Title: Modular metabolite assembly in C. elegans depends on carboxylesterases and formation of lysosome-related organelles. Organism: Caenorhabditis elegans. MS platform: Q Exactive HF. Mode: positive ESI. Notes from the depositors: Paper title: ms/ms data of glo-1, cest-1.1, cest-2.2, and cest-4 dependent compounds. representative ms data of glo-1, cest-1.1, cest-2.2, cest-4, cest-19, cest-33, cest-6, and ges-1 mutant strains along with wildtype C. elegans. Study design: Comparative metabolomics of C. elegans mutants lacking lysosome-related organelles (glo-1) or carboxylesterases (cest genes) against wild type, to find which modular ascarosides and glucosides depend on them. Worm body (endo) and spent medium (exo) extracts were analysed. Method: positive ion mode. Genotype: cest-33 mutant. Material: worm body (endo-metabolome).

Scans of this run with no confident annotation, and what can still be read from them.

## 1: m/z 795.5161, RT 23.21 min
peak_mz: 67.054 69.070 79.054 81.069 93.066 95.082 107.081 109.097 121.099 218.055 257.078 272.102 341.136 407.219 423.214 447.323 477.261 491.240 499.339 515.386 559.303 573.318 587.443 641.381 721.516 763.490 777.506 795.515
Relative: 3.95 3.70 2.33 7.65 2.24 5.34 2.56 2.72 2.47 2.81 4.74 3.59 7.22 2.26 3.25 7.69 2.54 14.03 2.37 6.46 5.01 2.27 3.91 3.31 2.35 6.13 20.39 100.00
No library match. Formula: undetermined. Fragments with one fitting formula: 107.081 C3H11N2O2+, 81.069 C6H9+, 79.054 C6H7+.

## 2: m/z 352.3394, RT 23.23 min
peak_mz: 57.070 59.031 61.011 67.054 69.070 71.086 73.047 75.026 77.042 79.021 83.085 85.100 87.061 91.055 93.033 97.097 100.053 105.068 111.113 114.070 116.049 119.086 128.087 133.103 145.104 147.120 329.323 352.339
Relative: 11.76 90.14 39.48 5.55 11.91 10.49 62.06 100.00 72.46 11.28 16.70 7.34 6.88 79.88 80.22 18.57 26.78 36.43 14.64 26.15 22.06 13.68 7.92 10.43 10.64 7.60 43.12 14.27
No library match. Formula: undetermined. Fragments with one fitting formula: 116.049 C8H6N+, 93.033 C6H5O+, 83.085 C6H11+, 71.086 C5H11+.

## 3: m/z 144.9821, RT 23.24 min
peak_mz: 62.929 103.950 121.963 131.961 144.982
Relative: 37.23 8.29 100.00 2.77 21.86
Reads as inorganic or metal-containing ion. Estimated probability 0.80.
